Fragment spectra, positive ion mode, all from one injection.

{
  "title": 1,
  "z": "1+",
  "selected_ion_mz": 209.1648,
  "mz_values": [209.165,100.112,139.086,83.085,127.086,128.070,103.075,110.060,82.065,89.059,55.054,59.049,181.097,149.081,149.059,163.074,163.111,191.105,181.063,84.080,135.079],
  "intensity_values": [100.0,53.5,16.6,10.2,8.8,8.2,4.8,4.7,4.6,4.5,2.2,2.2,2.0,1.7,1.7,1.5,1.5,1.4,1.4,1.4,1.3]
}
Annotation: C12H21N2O+; most likely C12H20N2O as [M+H]+. No structure assigned. Observed at 204 s.
Peak formulas, by exact mass: m/z 55.054 C4H7+ | m/z 59.049 C3H7O+ | m/z 82.065 C5H8N+ | m/z 83.085 C6H11+ | m/z 100.112 C6H14N+ | m/z 110.060 C6H8NO+ (C6H13N lost) | m/z 127.086 C6H11N2O+ (C6H10 lost) | m/z 139.086 C7H11N2O+ (C5H10 lost) | m/z 209.165 C12H21N2O+ (precursor)

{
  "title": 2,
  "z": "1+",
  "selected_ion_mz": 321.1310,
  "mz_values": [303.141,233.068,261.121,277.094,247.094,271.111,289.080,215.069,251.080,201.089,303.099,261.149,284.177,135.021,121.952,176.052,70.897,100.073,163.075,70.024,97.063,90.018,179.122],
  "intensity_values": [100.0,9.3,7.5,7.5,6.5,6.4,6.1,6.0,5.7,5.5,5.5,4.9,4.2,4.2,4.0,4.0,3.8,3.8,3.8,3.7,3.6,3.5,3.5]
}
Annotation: Composition C12H26KO7+; not identified further. This ion alone may not settle the call. Observed at 228 s.

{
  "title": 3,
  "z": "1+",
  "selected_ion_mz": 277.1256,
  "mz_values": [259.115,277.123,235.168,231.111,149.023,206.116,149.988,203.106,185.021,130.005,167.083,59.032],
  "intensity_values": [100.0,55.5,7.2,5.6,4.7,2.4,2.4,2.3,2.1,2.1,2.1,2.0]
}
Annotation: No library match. Tentative formulas, best first: C16H21O2S+ 0.34. Neutral losses: H2O to 259.115. Observed at 140 s.

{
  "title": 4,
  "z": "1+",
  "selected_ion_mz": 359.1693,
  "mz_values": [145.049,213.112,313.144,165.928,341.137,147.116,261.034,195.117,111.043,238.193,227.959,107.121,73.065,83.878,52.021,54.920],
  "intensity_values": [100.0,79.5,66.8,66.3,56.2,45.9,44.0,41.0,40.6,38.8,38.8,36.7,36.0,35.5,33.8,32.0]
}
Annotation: Best ion formula, uncertain: C17H27O8+. This ion alone may not settle the call. Observed at 662 s.

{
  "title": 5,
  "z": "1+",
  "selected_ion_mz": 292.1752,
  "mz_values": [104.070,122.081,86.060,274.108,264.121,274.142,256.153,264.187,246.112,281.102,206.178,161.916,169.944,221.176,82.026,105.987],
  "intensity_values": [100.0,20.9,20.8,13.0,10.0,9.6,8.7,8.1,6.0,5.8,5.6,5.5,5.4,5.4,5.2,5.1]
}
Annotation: Best ion formula, uncertain: C13H26NO6+. This spectrum alone may not be enough to confirm it. Observed at 242 s.

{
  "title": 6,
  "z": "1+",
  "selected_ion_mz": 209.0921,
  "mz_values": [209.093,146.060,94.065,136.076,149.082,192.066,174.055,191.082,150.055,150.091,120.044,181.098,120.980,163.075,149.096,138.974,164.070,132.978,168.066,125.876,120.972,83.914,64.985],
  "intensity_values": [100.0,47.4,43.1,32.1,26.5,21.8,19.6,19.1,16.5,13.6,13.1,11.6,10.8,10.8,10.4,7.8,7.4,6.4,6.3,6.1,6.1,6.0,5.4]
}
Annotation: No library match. No formula scored well. Neutral losses: NH3 to 192.066, H2O to 191.082, CO to 181.098, H2O + NH3 to 174.055. Low-mass fragments fit 150.091 C9H12NO+, 136.076 C8H10NO+, 94.065 C6H8N+. Observed at 78 s.

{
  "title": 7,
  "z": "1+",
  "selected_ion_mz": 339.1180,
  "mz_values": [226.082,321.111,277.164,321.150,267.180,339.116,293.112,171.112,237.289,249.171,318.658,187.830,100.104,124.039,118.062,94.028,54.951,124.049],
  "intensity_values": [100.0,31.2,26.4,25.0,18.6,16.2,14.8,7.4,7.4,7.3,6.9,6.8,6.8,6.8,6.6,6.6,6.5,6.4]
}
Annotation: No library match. No formula scored well. Neutral losses: CH2O2 to 293.112. Low-mass fragments fit 171.112 C8H15N2O2+, 124.039 C6H6NO2+. Observed at 141 s.

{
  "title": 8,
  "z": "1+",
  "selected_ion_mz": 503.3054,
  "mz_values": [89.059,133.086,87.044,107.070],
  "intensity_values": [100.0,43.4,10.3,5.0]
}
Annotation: [M+H]+ of C22H46O12, probably undecaethylene glycol, OCCOCCOCCOCCOCCOCCOCCOCCOCCOCCOCCO. Class: Organooxygen compounds. Observed at 413 s.
Peak formulas, by exact mass: m/z 87.044 C4H7O2+ | m/z 89.059 C4H9O2+ | m/z 107.070 C4H11O3+ | m/z 133.086 C6H13O3+
Candidates for C22H46O12 [M+H]+, with the chance of each: undecaethylene glycol, OCCOCCOCCOCCOCCOCCOCCOCCOCCOCCOCCO (0.86) | other (0.14)

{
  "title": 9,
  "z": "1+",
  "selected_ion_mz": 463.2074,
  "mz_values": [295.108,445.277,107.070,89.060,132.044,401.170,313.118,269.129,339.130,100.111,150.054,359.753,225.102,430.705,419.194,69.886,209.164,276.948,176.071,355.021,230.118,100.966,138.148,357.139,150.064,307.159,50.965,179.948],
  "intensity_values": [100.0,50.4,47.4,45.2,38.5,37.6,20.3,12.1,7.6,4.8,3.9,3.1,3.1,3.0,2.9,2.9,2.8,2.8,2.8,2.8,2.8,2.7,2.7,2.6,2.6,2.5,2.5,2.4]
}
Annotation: Best ion formula, uncertain: C23H31N2O8+. Observed at 659 s.
Peak formulas, by exact mass: m/z 89.060 C4H9O2+ | m/z 100.111 C6H14N+ | m/z 107.070 C4H11O3+ | m/z 132.044 C8H6NO+ | m/z 313.118 C17H17N2O4+ | m/z 401.170 C21H25N2O6+ (C2H6O2 lost)

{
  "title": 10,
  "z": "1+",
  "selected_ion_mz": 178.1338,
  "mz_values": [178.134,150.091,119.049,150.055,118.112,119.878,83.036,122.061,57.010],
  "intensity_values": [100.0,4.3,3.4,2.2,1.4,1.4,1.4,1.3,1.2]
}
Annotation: Best ion formula, uncertain: C10H16N3+. Observed at 155 s.

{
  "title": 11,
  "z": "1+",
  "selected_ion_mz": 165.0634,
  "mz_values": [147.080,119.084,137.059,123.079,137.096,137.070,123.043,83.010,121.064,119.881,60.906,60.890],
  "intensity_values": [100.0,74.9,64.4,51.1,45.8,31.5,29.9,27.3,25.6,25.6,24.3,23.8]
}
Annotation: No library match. No formula scored well. Neutral losses: CO to 137.070. Low-mass fragments fit 121.064 C8H9O+. Observed at 67 s.

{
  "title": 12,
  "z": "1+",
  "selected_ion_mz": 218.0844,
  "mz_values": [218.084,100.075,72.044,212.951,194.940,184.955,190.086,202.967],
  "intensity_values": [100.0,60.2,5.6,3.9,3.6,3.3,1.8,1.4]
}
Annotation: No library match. Tentative formulas, best first: C9H16NO3S+ 0.25. Low-mass fragments fit 100.075 C5H10NO+, 72.044 C3H6NO+. Observed at 64 s.

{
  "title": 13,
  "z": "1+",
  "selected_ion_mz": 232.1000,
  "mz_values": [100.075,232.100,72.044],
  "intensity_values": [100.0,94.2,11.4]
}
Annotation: C10H18NO3S+; most likely C10H17NO3S as [M+H]+. No structure assigned. Observed at 47 s.
Peak formulas, by exact mass: m/z 72.044 C3H6NO+ | m/z 100.075 C5H10NO+ | m/z 232.100 C10H18NO3S+ (precursor)

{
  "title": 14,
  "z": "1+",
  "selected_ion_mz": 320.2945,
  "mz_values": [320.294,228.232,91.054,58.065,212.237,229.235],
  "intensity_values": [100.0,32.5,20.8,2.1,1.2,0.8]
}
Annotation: Tentatively benzyl-(12-hydroxydodecyl)-dimethylazanium, C[N+](C)(CCCCCCCCCCCCO)Cc1ccccc1 or a related isomer (C21H38NO, [M]+). Class: Benzene and substituted derivatives. Observed at 629 s.
Peak formulas, by exact mass: m/z 58.065 C3H8N+ | m/z 91.054 C7H7+ | m/z 228.232 C14H30NO+ (C7H8 lost) | m/z 320.294 C21H38NO+ (precursor)
Candidates for C21H38NO [M]+, with the chance of each: benzyl-(12-hydroxydodecyl)-dimethylazanium, C[N+](C)(CCCCCCCCCCCCO)Cc1ccccc1 (0.62) | benzyl-(2-hydroxydodecyl)-dimethylazanium, CCCCCCCCCCC(O)C[N+](C)(C)Cc1ccccc1 (0.05) | other (0.33)

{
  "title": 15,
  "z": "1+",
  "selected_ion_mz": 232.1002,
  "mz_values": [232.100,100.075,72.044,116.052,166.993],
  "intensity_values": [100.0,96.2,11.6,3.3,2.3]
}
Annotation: C10H18NO3S+; most likely C10H17NO3S as [M+H]+. No structure assigned. Observed at 136 s.
Peak formulas, by exact mass: m/z 72.044 C3H6NO+ | m/z 100.075 C5H10NO+ | m/z 232.100 C10H18NO3S+ (precursor)

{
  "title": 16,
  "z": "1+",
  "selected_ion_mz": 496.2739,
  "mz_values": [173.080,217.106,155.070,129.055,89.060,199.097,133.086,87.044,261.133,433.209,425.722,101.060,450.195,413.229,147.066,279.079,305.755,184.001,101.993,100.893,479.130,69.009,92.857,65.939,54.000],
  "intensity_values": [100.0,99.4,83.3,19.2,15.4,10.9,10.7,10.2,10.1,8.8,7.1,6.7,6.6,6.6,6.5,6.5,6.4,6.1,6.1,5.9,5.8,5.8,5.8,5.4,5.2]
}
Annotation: C22H42NO11+; most likely C22H38O11 as [M+NH4]+. No structure assigned. Observed at 561 s.
Peak formulas, by exact mass: m/z 87.044 C4H7O2+ | m/z 89.060 C4H9O2+ | m/z 101.060 C5H9O2+ | m/z 129.055 C6H9O3+ | m/z 133.086 C6H13O3+ | m/z 155.070 C8H11O3+ | m/z 173.080 C8H13O4+ | m/z 199.097 C10H15O4+ | m/z 217.106 C10H17O5+ | m/z 261.133 C12H21O6+

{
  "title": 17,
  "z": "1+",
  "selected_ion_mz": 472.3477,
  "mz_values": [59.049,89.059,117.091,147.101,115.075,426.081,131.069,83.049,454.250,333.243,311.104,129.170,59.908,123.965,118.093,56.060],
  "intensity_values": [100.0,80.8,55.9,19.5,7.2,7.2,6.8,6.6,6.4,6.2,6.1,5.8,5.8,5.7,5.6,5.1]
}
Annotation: C22H50NO9+; most likely C22H46O9 as [M+NH4]+. No structure assigned. Observed at 642 s.
Peak formulas, by exact mass: m/z 59.049 C3H7O+ | m/z 83.049 C5H7O+ | m/z 89.059 C4H9O2+ | m/z 115.075 C6H11O2+ | m/z 117.091 C6H13O2+ | m/z 147.101 C7H15O3+

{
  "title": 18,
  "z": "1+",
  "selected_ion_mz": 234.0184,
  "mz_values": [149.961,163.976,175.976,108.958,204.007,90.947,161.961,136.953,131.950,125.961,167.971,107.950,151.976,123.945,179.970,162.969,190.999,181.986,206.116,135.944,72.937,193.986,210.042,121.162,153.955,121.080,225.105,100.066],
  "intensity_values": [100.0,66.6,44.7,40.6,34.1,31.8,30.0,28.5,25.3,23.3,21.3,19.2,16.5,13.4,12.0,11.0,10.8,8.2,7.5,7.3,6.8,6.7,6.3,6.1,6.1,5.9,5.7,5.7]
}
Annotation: Reads as inorganic or metal-containing ion. Observed at 149 s.

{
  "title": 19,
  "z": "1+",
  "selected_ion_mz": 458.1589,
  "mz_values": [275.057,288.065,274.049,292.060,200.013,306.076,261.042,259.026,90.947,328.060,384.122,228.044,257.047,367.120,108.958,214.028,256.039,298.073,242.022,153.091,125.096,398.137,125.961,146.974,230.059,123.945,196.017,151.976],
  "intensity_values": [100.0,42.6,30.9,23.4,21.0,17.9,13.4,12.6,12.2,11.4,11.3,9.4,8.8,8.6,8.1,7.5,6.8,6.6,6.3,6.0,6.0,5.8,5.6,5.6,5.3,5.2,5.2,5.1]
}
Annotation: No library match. Tentative formulas, best first: C19H28N3O8S+ 0.35. Low-mass fragments fit 153.091 C9H13O2+, 125.096 C8H13O+. Observed at 650 s.

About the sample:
Source given for the study: environmental samples
Mass spectrometer: Q Exactive
Study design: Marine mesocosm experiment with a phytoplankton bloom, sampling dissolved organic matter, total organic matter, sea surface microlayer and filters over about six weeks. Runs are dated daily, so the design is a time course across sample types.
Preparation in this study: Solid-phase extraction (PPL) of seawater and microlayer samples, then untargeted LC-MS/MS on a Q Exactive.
Setting: seaspray mesocosm
Extract: solid-phase extraction (PPL)
Material: sea surface microlayer
Data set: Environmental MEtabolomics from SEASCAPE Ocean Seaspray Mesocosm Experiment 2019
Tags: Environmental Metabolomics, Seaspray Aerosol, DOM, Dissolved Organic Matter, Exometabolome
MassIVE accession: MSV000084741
